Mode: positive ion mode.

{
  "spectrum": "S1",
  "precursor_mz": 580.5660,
  "peaks": [[250.2526, 16, "C17H32N+"], [252.2696, 14], [264.2681, 100, "C18H34N+"], [265.2724, 12], [268.2604, 7], [278.2856, 13], [282.2758, 18]]
}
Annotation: Ion C37H74NO3+, likely [M+H]+ of C37H73NO3; structure open. This scan alone may not settle the call. Estimated probability 0.93. Retention 609 s.

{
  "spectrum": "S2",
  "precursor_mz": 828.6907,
  "peaks": [[165.1220, 7], [208.0303, 6], [252.2658, 25], [264.2683, 100, "C18H34N+"], [265.2697, 25], [266.2664, 8], [282.2777, 8, "C18H36NO+"], [292.2988, 7, "C20H38N+"], [384.3872, 13], [439.2796, 6], [444.3410, 7], [494.2905, 7], [618.6169, 10, "C41H80NO2+"], [630.6209, 37], [631.6221, 10], [632.6356, 6], [648.6348, 10], [649.6398, 8]]
}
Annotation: Best ion formula, uncertain: C48H94NO9+. The call may need more than this one scan. Estimated probability 0.74. Retention 629 s.

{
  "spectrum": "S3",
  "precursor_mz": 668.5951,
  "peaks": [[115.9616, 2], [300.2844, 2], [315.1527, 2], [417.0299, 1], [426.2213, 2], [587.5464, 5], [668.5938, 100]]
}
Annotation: Ion formula C42H79NNaO3+; adduct and structure open. This ion alone may not settle the call. Retention 637 s.

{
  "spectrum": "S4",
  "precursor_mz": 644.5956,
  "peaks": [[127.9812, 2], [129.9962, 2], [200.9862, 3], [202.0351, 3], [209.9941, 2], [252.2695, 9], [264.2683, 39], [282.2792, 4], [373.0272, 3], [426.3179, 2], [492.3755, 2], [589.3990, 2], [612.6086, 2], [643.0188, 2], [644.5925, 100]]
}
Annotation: Ranked ion formulas (unconfirmed): C42H78NO3+ 0.20. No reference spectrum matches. Retention 686 s.

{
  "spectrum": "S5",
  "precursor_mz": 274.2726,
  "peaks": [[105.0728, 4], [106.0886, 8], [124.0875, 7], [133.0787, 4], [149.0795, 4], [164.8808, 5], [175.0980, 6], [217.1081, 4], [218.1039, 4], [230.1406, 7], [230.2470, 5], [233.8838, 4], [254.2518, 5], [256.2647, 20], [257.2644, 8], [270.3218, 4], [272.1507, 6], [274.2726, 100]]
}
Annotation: Best ion formula, uncertain: C16H36NO2+. This scan alone may not settle the call. Retention 737 s.

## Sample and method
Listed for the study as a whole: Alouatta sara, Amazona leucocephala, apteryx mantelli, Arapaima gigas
Instrument: maXis
Sample metadata: method: positive ESI, C18, maXis qTOF; order: primates; material: gall bladder; extract: methanol (100%)
Project: BileAcid - AnimalExtracts 88 positive
Keywords: bile acid, animal extract
